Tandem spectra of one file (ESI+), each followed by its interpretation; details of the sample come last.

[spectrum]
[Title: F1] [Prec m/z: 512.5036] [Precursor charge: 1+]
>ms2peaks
63.9869|122
88.1119|324 <C5H14N+>
89.0595|386
133.0857|725
177.1120|218
186.1633|141
193.9533|119
256.2639|403 <C16H34NO+>
283.2646|356
512.5052|1000 <precursor>
Assignment: Tentative composition C32H66NO3+. This scan alone may not settle the call. (p = 0.86) The spectrum may be mixed. RT = 898 s CE 30.

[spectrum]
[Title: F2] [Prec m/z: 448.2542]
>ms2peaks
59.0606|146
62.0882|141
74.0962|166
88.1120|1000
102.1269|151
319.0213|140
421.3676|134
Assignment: Small ions: 88.1120 C5H14N+, 74.0962 C4H12N+, 59.0606 C2H7N2+. The spectrum may be mixed. RT = 898 s CE 30.

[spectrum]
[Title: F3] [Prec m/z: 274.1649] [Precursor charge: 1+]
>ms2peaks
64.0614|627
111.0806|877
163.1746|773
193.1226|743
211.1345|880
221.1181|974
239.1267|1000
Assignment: Tentative composition C13H24NO5+. This scan alone may not settle the call. RT = 898 s CE 30.

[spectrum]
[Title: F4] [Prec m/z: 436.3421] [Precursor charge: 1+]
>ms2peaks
57.0697|89 <C4H9+>
71.0854|174 <C5H11+>
89.0703|55
149.0232|1000 <C8H5O3+>
167.0340|165 <C8H7O4+>
Assignment: Ion C26H46NO4+, likely [M+NH4]+ of C26H42O4; structure open. Class: Benzene and substituted derivatives. (p = 0.93). RT = 899 s CE 30.
Chance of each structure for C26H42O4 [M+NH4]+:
  Dinonyl phthalate, CCCCCCCCCOC(=O)c1ccccc1C(=O)OCCCCCCCCC, p=11%
  Octyl decyl phthalate, CCCCCCCCCCOC(=O)c1ccccc1C(=O)OCCCCCCCC, p=5%
  1-O-heptyl 2-O-undecyl benzene-1,2-dicarboxylate, CCCCCCCCCCCOC(=O)c1ccccc1C(=O)OCCCCCCC, p=4%
  bis(2-ethylheptyl) benzene-1,2-dicarboxylate, CCCCCC(CC)COC(=O)c1ccccc1C(=O)OCC(CC)CCCCC, p=3%
  other, p=77%

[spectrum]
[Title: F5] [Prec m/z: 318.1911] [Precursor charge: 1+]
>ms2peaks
97.0648|881 <C6H9O+>
99.0442|1000 <C5H7O2+>
115.0753|426 <C6H11O2+>
288.0396|479
Assignment: Tentative composition C15H28NO6+. (p = 0.85). RT = 899 s CE 30.

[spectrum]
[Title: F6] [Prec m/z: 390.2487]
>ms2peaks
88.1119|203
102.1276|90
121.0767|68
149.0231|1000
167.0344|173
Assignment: Small ions: 102.1276 C6H16N+, 88.1119 C5H14N+. RT = 899 s CE 30.

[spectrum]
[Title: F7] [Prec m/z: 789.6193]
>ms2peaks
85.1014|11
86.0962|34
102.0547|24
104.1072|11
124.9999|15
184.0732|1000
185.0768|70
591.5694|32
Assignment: [M+H]+ of PC 36:1, C44H86NO8P. What was isolated is the M+1 isotope of that ion. (p = 0.92) The spectrum may be mixed. RT = 899 s CE 30.

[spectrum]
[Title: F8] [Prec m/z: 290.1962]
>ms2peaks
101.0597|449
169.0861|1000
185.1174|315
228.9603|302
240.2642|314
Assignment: Tentative composition C14H28NO5+. This scan alone may not settle the call. Much of the strong signal is not assigned to this ion. The spectrum may be mixed. RT = 900 s CE 30.

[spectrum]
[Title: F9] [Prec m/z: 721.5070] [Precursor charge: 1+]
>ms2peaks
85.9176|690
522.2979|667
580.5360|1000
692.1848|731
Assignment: Tentative composition C44H70N2O4P+. This ion alone may not settle the call. RT = 900 s CE 30.

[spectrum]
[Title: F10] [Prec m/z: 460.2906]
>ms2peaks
59.0602|393
88.1120|470
102.1274|419
119.0857|500 <C9H11+>
135.0802|241 <C9H11O+>
159.0650|1000 <C7H11O4+>
383.3184|502
Assignment: Tentative composition C23H42NO8+. This spectrum alone may not be enough to confirm it. (p = 0.74) The spectrum may be mixed. RT = 900 s CE 30.

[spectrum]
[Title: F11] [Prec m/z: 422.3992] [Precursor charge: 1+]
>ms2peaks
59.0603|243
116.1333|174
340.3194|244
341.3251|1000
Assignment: The ion is C27H52NO2+. This scan alone may not settle the call. Much of the strong signal is not assigned to this ion. RT = 900 s CE 30.

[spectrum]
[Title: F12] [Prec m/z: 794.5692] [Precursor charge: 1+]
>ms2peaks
93.0694|89 <C7H9+>
95.0856|194 <C7H11+>
97.0642|91 <C6H9O+>
109.1016|136 <C8H13+>
131.0860|95 <C10H11+>
132.1387|221 <C7H18NO+>
133.1005|103 <C10H13+>
184.0730|105 <C5H15NO4P+>
190.9177|79
281.7254|85
328.2638|118 <C22H34NO+>
369.3354|637 <C23H45O3+>
485.7725|75
653.5461|1000
Assignment: The ion is C45H81NO8P+. Class: Glycerophospholipids. (p = 1.00). RT = 901 s CE 30.

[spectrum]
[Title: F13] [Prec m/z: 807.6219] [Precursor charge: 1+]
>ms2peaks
111.9018|131
143.8161|124
184.0733|1000 <C5H15NO4P+>
237.9962|122
591.5659|216
Assignment: Probably PS O-37:1, C43H84NO9P, as [M+NH4]+. (p = 0.72). RT = 901 s CE 30.

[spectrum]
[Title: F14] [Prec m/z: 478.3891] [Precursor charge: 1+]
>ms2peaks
88.1119|1000 <C5H14N+>
138.8532|49
175.8199|49
249.0438|53
Assignment: Tentative composition C29H52NO4+. Class: Steroids and steroid derivatives. (p = 0.85). RT = 901 s CE 30.

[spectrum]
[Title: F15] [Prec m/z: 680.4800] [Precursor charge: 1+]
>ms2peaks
88.9312|227
265.8317|242
495.2661|839 <C30H40O4P+>
551.3270|1000 <C34H48O4P+>
607.3923|664
663.4556|523
Assignment: [M+NH4]+ of C42H63O4P, probably Tris(2,4-di-tert-butylphenyl)phosphate, CC(C)(C)c1ccc(OP(=O)(Oc2ccc(C(C)(C)C)cc2C(C)(C)C)Oc2ccc(C(C)(C)C)cc2C(C)(C)C)c(C(C)(C)C)c1. Class: Organic phosphoric acids and derivatives. (p = 0.70). RT = 901 s CE 30.
Chance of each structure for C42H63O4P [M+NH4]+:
  Tris(2,4-di-tert-butylphenyl)phosphate, CC(C)(C)c1ccc(OP(=O)(Oc2ccc(C(C)(C)C)cc2C(C)(C)C)Oc2ccc(C(C)(C)C)cc2C(C)(C)C)c(C(C)(C)C)c1, p=70%
  tris(3,5-ditert-butylphenyl) phosphate, CC(C)(C)c1cc(OP(=O)(Oc2cc(C(C)(C)C)cc(C(C)(C)C)c2)Oc2cc(C(C)(C)C)cc(C(C)(C)C)c2)cc(C(C)(C)C)c1, p=4%
  other, p=26%

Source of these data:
Species: Caenorhabditis elegans
Mass spectrometer: Thermo Orbitrap ID-X Tribrid
Study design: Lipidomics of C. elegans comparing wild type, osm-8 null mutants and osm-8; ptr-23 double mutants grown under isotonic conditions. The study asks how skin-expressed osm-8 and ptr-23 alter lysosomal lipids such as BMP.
Medium: NGM plates with OP50, 51 mM NaCl
Material: whole worms (day 1 adults)
Genotype: osm-8(dr170) mutant
Time: day 1 adult
Method: positive mode lipidomics, C18
Dataset: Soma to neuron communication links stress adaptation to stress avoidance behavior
